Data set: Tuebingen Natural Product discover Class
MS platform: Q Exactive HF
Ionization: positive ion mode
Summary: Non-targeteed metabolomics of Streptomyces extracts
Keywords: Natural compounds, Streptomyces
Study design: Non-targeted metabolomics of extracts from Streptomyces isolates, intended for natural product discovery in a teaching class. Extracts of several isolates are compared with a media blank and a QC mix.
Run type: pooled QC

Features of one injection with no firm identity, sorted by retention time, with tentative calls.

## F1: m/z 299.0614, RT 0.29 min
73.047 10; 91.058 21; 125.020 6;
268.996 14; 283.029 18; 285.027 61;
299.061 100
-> Likely metal adduct ion. Estimated probability 0.52.

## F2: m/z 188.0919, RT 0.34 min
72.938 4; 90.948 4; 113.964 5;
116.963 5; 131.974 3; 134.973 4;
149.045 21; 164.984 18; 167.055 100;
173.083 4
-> Likely siloxane background ion. Estimated probability 0.95.

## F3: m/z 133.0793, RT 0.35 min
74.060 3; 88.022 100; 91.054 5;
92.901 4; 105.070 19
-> Ion C5H13N2S+, likely [M+H]+ of C5H12N2S; structure open. A better scan would help confirm this. Estimated probability 0.90.
Ranked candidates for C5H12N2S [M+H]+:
  Tetramethylthiourea, CN(C)C(=S)N(C)C: 13%
  N,N'-Diethylthiourea, CCNC(=S)NCC: 6%
  something else: 81%
Assigned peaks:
  88.022 C3H6NS+ (loss of C2H7N)

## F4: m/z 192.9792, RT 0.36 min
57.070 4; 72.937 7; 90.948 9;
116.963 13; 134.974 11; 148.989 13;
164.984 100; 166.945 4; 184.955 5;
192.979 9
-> Likely inorganic or metal-containing ion. Estimated probability 0.80.

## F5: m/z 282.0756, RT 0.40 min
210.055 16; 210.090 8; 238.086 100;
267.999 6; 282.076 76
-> Ion C16H12NO4+, likely [M+H]+ of C16H11NO4; structure open. Estimated probability 0.81.
Assigned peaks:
  282.076 precursor
  238.086 C15H12NO2+ (loss of CO2)
  210.055 C13H8NO2+ (loss of C3H4O2)

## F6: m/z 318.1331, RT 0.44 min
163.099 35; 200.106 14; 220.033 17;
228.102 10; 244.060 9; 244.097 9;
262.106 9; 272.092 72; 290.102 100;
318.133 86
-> Ion C17H20NO5+, likely [M+H]+ of C17H19NO5; structure open. Estimated probability 0.84.
Assigned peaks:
  318.133 precursor
  290.102 C15H16NO5+ (loss of C2H4)
  272.092 C15H14NO4+ (loss of C2H6O)
  244.097 C14H14NO3+ (loss of C3H6O2)
  244.060 C13H10NO4+ (loss of C4H10O)
  228.102 C14H14NO2+ (loss of C3H6O3)
  163.099 C10H13NO+•

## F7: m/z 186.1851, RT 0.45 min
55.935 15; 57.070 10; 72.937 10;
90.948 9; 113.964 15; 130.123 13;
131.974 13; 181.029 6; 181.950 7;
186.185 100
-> Ion formula probably C11H24NO+. A better scan would help confirm this.

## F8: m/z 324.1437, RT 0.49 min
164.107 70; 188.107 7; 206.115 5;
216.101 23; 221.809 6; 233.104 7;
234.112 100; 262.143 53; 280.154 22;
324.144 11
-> Ion formula probably C16H22NO6+. Estimated probability 0.63.
Assigned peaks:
  324.144 precursor
  280.154 C15H22NO4+ (loss of CO2)
  262.143 C15H20NO3+ (loss of CH2O3)
  234.112 C13H16NO3+ (loss of C3H6O3)
  216.101 C13H14NO2+ (loss of C3H8O4)
  188.107 C12H14NO+ (loss of C4H8O5)
  164.107 C10H14NO+ (loss of C6H8O5)

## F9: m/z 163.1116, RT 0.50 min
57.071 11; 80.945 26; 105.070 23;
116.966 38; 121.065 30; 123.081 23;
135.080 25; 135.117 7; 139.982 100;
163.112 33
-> Ion formula probably C11H15O+. This spectrum alone may not be enough to confirm it. Some main peaks are unassigned, so the spectrum may be mixed.

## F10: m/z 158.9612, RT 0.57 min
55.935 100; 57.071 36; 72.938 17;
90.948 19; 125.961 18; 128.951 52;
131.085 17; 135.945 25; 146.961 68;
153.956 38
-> Likely inorganic or metal-containing ion. Estimated probability 0.80.

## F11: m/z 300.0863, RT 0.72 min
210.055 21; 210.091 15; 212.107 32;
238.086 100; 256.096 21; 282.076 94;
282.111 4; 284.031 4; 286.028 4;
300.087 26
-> Ion C16H14NO5+, likely [M+H]+ of C16H13NO5; structure open. Estimated probability 0.90.
Assigned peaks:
  300.087 precursor
  282.076 C16H12NO4+ (loss of H2O)
  256.096 C15H14NO3+ (loss of CO2)
  238.086 C15H12NO2+ (loss of CH2O3)
  212.107 C14H14NO+ (loss of C2O4)
  210.091 C14H12NO+ (loss of C2H2O4)
  210.055 C13H8NO2+ (loss of C3H6O3)

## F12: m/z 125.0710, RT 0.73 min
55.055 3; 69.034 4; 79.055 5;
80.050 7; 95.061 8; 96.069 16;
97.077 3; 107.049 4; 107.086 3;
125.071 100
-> Ion C6H9N2O+, likely [M+H]+ of C6H8N2O; structure open. Estimated probability 0.73.
Assigned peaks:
  125.071 precursor
  97.077 C5H9N2+ (loss of CO)
  95.061 C5H7N2+ (loss of CH2O)
  80.050 C5H6N+ (loss of CH3NO)
  69.034 C4H5O+ (loss of C2H4N2)
  55.055 C4H7+ (loss of C2H2N2O)

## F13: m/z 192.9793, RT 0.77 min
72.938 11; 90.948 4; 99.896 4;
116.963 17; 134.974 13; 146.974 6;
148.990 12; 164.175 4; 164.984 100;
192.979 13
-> Likely inorganic or metal-containing ion. Estimated probability 0.80.

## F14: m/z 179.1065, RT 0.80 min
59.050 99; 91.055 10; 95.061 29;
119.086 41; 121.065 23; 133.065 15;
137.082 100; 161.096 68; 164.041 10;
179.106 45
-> Composition C11H15O2+; not identified further. May be an in-source fragment. Estimated probability 1.00.
Assigned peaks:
  179.106 precursor
  161.096 C11H13O+ (loss of H2O)
  133.065 C9H9O+ (loss of C2H6O)
  121.065 C8H9O+ (loss of C3H6O)
  119.086 C9H11+ (loss of C2H4O2)
  91.055 C7H7+ (loss of C4H8O2)
  59.050 C3H7O+ (loss of C8H8O)

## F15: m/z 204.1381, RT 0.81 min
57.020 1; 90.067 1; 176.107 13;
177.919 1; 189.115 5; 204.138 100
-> Ion C13H18NO+, likely [M+H]+ of C13H17NO; structure open. Estimated probability 0.89.
Ranked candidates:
  COc1cc2c3c(c1)CCCN3CCC2 as [M+H]+: 28%
  5-Methoxy-1,2,3,3-tetramethyl-3H-indolium, COc1ccc2c(c1)C(C)(C)C(C)=[N+]2C as [M]+: 5%
  something else: 67%
Assigned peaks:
  204.138 precursor
  189.115 C12H15NO+•
  176.107 C11H14NO+ (loss of C2H4)
